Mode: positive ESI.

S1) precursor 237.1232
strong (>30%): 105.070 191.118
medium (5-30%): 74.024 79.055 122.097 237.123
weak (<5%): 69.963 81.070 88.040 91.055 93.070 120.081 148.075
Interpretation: [M+H]+ of C12H16N2O3, probably 2-amino-4-oxo-4-(2-phenylethylamino)butanoic acid, NC(CC(=O)NCCc1ccccc1)C(=O)O. Class: Carboxylic acids and derivatives. (p = 0.72). Energy setting: 27.5.
Chance of each structure for C12H16N2O3 [M+H]+: 72% 2-amino-4-oxo-4-(2-phenylethylamino)butanoic acid, NC(CC(=O)NCCc1ccccc1)C(=O)O; 5% 4-amino-4-oxo-2-(2-phenylethylamino)butanoic acid, NC(=O)CC(NCCc1ccccc1)C(=O)O; 23% none of these
Peak formulas, by exact mass: 74.024 C2H4NO2+; 79.055 C6H7+; 105.070 C8H9+; 122.097 C8H12N+; 148.075 C9H10NO+; 191.118 C11H15N2O+; 237.123 precursor

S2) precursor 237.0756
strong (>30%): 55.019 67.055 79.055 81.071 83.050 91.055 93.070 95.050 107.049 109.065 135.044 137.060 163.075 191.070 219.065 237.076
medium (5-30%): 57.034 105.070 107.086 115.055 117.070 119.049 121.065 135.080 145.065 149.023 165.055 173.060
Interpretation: Likely formula C12H12O5 ([M+H]+, ion C12H13O5+). (p = 0.77). Energy setting: 27.5.
Peak formulas, by exact mass: 55.019 C3H3O+; 57.034 C3H5O+; 67.055 C5H7+; 79.055 C6H7+; 81.071 C6H9+; 83.050 C5H7O+; 91.055 C7H7+; 93.070 C7H9+; 95.050 C6H7O+; 105.070 C8H9+; 107.049 C7H7O+; 107.086 C8H11+; 109.065 C7H9O+; 115.055 C9H7+; 117.070 C9H9+; 119.049 C8H7O+; 121.065 C8H9O+; 135.044 C8H7O2+; 135.080 C9H11O+; 137.060 C8H9O2+; 145.065 C10H9O+; 149.023 C8H5O3+; 163.075 C10H11O2+; 165.055 C9H9O3+; 173.060 C11H9O2+; 191.070 C11H11O3+; 219.065 C12H11O4+; 237.076 precursor

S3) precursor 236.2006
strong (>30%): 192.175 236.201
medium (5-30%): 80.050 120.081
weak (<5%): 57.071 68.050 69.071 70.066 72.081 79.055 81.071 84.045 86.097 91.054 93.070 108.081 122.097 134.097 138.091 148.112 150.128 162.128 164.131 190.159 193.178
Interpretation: Ion formula probably C15H26NO+. (p = 0.72). Energy setting: 27.5.
Peak formulas, by exact mass: 70.066 C4H8N+; 80.050 C5H6N+; 120.081 C8H10N+; 148.112 C10H14N+; 192.175 C13H22N+; 236.201 precursor

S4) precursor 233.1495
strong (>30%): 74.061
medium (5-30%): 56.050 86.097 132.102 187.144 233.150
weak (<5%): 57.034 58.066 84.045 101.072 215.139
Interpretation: Likely formula C10H20N2O4 ([M+H]+, ion C10H21N2O4+). Class: Carboxylic acids and derivatives. (p = 0.99). Energy setting: 27.5.
Chance of each structure for C10H20N2O4 [M+H]+: 30% Threonylleucine, CC(C)CC(NC(=O)C(N)C(C)O)C(=O)O; 10% Thr-Ile, CCC(C)C(NC(=O)C(N)C(C)O)C(=O)O; 60% none of these
Peak formulas, by exact mass: 56.050 C3H6N+; 74.061 C3H8NO+; 86.097 C5H12N+; 132.102 C6H14NO2+; 187.144 C9H19N2O2+; 233.150 precursor

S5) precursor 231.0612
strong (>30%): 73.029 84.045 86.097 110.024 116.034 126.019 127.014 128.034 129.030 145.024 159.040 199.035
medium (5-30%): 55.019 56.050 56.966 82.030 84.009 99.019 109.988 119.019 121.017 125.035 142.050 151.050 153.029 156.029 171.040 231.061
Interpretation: Likely formula C8H10N2O6 ([M+H]+, ion C8H11N2O6+). (p = 0.80). Energy setting: 27.5.
Peak formulas, by exact mass: 55.019 C3H3O+; 56.050 C3H6N+; 73.029 C3H5O2+; 82.030 C4H4NO+; 84.009 C3H2NO2+; 84.045 C4H6NO+; 99.019 C3H3N2O2+; 109.988 C4NO3+; 110.024 C5H4NO2+; 116.034 C4H6NO3+; 125.035 C5H5N2O2+; 126.019 C5H4NO3+; 127.014 C4H3N2O3+; 128.034 C5H6NO3+; 129.030 C4H5N2O3+; 142.050 C6H8NO3+; 145.024 C4H5N2O4+; 151.050 C7H7N2O2+; 153.029 C6H5N2O3+; 156.029 C6H6NO4+; 159.040 C5H7N2O4+; 171.040 C6H7N2O4+; 199.035 C7H7N2O5+; 231.061 precursor

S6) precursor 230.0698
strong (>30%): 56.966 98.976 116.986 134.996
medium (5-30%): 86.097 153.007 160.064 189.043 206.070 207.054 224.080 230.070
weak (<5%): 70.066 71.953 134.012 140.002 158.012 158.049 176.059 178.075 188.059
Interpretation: Probably not a sample metabolite as such: calcium adduct ion, CaC8H16NO4+. (p = 0.90). Energy setting: 27.5.

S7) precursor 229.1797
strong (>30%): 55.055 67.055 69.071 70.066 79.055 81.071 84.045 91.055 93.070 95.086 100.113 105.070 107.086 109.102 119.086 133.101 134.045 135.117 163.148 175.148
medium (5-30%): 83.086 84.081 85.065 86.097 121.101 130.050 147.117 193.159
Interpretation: Precursor loses 2 H2O to 193.159, 3 H2O to 175.148. Small ions: 163.148 C12H19+, 109.102 C8H13+, 95.086 C7H11+, 85.065 C5H9O+. Energy setting: 27.5.

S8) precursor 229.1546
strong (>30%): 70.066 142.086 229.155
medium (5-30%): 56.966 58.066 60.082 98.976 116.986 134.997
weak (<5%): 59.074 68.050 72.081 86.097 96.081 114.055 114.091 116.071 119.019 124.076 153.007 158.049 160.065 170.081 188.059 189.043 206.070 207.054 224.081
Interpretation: Ion formula probably C11H21N2O3+. The call may need more than this one scan. (p = 0.73). Energy setting: 27.5.
Chance of each structure for C11H20N2O3 [M]+: 30% Tmap, CC(C(=O)N1CCCC1C(=O)[O-])[N+](C)(C)C; 70% none of these
Peak formulas, by exact mass: 58.066 C3H8N+; 60.082 C3H10N+; 70.066 C4H8N+; 86.097 C5H12N+; 96.081 C6H10N+; 114.055 C5H8NO2+; 114.091 C6H12NO+; 116.071 C5H10NO2+; 124.076 C7H10NO+; 142.086 C7H12NO2+; 229.155 precursor

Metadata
Study organism: Sesbania cannabina
Mass spectrometer: Q Exactive
Title: Reference metabolome of Sesbania cannabina, several tissues, redundant spectra removed
